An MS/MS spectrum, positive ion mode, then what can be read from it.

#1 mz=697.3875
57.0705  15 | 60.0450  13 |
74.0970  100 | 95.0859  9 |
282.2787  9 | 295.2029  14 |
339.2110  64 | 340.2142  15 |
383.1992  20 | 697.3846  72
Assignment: Low-mass fragments fit 95.0859 C7H11+, 74.0970 C4H12N+. Retention 10.2 min.

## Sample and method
Source given for the study: environmental samples
Instrument: Q Exactive HF
Preparation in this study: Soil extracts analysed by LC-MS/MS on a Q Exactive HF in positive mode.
Method: positive mode LC-MS/MS, Q Exactive HF
Setting: forest
Material: forest soil
Project: Tuebingen Forest Soil Meta-Metabolome
